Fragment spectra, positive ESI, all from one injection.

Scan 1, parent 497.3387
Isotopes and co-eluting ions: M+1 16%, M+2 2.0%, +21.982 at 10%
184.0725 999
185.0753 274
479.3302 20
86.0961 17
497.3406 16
Tentative composition C24H51NO7P+. What was isolated is the M+1 isotope of that ion. Confidence 0.79. Observed at 3.0 min. Collision energy 27.

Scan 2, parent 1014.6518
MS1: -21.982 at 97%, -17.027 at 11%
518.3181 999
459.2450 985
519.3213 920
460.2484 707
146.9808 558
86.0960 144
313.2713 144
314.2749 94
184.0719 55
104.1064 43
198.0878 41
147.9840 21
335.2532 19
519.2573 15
The ion is C48H100N2NaO14P2+. What was isolated is the M+1 isotope of that ion. Confidence 0.92. Observed at 3.0 min. Collision energy 27.

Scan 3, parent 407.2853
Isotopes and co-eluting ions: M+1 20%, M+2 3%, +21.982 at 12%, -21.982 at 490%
407.2852 999 C21H40N2NaO4+ (precursor)
169.0573 126 C5H10N2NaO3+
152.0308 77 C5H7NNaO3+
151.0468 73 C5H8N2NaO2+
390.2588 69 C21H37NNaO4+
123.0522 18 C4H8N2NaO+
362.2639 11 C20H37NNaO3+
389.2744 6 C21H38N2NaO3+
[M+Na]+ of C21H40N2O4; probably Gln-C16:0, CCCCCCCCCCCCCCCC(=O)NC(CCC(N)=O)C(=O)O or a near isomer. Likely class: Carboxylic acids and derivatives. Confidence 0.79. Observed at 3.1 min. Collision energy 27.
Chance of each structure for C21H40N2O4 [M+Na]+: Gln-C16:0, CCCCCCCCCCCCCCCC(=O)NC(CCC(N)=O)C(=O)O 79%; something else 21%

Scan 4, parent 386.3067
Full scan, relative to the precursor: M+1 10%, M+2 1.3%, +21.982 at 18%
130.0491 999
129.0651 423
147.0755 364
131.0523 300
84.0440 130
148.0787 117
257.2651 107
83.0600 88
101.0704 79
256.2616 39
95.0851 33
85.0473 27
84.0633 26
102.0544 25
Tentatively Gln-C16:0, CCCCCCCCCCCCCCCC(=O)NC(CCC(N)=O)C(=O)O or a related isomer (C21H40N2O4, [M+H]+). What was isolated is the M+1 isotope of that ion. Confidence 0.62. Observed at 3.1 min. Collision energy 27.

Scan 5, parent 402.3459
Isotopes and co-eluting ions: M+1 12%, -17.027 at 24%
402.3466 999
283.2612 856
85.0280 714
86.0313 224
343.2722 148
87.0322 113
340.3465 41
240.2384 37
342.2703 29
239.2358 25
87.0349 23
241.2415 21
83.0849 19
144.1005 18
Tentative composition C23H46NO4+. What was isolated is the M+2 isotope of that ion. Confidence 0.59. Observed at 3.2 min. Collision energy 27.

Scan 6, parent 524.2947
184.0722 999 C5H15NO4P+
185.0757 395
186.0764 273
339.2871 199 C21H39O3+
506.3481 27
86.0960 20
88.0389 13
265.2509 12
104.1064 11
155.0095 11
Ion C24H47NO9P+, likely [M+H]+ of C24H46NO9P; structure open. Likely class: Glycerophospholipids. This scan alone may not settle the call. Confidence 0.90. The spectrum may be mixed. Observed at 3.2 min. Collision energy 27.

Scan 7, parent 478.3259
337.2714 999 C21H37O3+
478.3261 49 C24H49NO6P+ (precursor)
306.2770 38
95.0851 38
81.0695 32
263.2351 31
109.1006 24
123.1162 19
83.0852 16
121.1005 16
97.1007 16
135.1161 14
245.2247 13
161.1315 12
Tentative composition C24H49NO6P+. Confidence 0.62. The spectrum may be mixed. Observed at 3.0 min. Collision energy 27.

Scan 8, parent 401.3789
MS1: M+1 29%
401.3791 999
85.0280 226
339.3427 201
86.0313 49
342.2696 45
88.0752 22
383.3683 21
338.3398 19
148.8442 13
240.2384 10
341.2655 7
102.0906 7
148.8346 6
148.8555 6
Tentative composition C24H50NO3+. What was isolated is the M+1 isotope of that ion. Observed at 3.0 min. Collision energy 27.

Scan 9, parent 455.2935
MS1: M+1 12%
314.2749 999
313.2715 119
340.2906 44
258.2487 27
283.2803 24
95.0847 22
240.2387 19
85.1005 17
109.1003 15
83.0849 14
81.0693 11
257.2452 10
Tentative composition C21H45NO7P+. What was isolated is the M+1 isotope of that ion. Observed at 3.0 min. Collision energy 27.

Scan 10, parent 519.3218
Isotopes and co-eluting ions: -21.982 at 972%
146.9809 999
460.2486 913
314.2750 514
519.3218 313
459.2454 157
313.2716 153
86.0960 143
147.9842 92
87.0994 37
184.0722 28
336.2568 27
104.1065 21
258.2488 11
A weak lead: LPC 16:0, C24H50NO7P, [M+Na]+. What was isolated is the M+1 isotope of that ion. Confidence 0.53. Observed at 3.0 min. Collision energy 27.

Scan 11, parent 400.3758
85.0280 999 C4H5O2+
400.3747 274 C24H50NO3+ (precursor)
341.2664 180
338.3396 66 C22H44NO+
239.2354 61 C16H31O+
144.1011 39
95.0851 15
257.2457 12
109.1007 12
Tentative composition C24H50NO3+. This scan alone may not settle the call. Confidence 0.89. The spectrum may be mixed. Observed at 3.1 min. Collision energy 27.

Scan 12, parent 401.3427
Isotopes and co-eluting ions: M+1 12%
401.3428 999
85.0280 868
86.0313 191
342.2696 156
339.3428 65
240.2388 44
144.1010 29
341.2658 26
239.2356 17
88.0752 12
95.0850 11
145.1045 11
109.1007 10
Tentative composition C23H46NO4+. Likely class: Fatty Acyls. What was isolated is the M+1 isotope of that ion. Confidence 0.87. Observed at 3.1 min. Collision energy 27.

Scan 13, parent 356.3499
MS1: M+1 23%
356.3499 999 C22H46NO2+ (precursor)
338.3396 36 C22H44NO+
106.0857 17 C4H12NO2+
88.0753 15 C4H10NO+
Tentatively n-oleyldiethanolamine, CCCCCCCCC=CCCCCCCCCN(CCO)CCO or a related isomer (C22H45NO2, [M+H]+). Confidence 0.57. Observed at 3.1 min. Collision energy 27.
Chance of each structure: n-oleyldiethanolamine, CCCCCCCCC=CCCCCCCCCN(CCO)CCO as [M+H]+ 57%; 16-cyclohexylhexadecanoic acid, O=C(O)CCCCCCCCCCCCCCCC1CCCCC1 as [M+NH4]+ 8%; something else 35%

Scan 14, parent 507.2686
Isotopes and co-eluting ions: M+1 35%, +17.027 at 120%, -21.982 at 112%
507.2682 999 C29H40NaO6+ (precursor)
359.1804 88 C19H28NaO5+
378.1781 10 C22H27NaO4+•
228.2303 9
377.1745 8
434.2406 8
490.3045 7
273.1083 6 C14H18NaO4+
Likely CCCc1ccc(C2OC(C(O)CO)C3OC(c4ccc(CCC)cc4)OC(CCC)C3O2)cc1 (C29H40O6, [M+Na]+). Confidence 0.70. Observed at 3.1 min. Collision energy 27.
Chance of each structure for C29H40O6 [M+Na]+: CCCc1ccc(C2OC(C(O)CO)C3OC(c4ccc(CCC)cc4)OC(CCC)C3O2)cc1 70%; something else 30%

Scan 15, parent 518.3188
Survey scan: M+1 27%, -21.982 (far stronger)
146.9808 999 C2H5NaO4P+
459.2451 980 C21H41NaO7P+
313.2715 639 C19H37O3+
518.3182 294 C24H50NNaO7P+ (precursor)
86.0960 173 C5H12N+
335.2534 32
104.1064 19
257.2459 16
164.9913 15
239.2350 12
184.0720 12
A weak lead: LPC 16:0, C24H50NO7P, [M+Na]+. Confidence 0.64. Observed at 3.0 min. Collision energy 27.

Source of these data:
Sample origin: Helicoverpa armigera
Instrument: Thermo Fusion Tribrid Orbitrap
Study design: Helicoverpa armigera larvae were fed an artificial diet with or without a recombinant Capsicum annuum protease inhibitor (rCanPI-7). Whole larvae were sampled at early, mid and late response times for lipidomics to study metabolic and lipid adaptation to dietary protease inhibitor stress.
Medium: artificial diet
Material: whole larvae
Method: positive mode
Time: mid response (12-24 h)
Treatment: artificial diet (control)
Data set: Metabolic and Lipidomic Trade-offs in Helicoverpa armigera: Dynamics Under Plant Protease Inhibitor-Induced Stress
Repository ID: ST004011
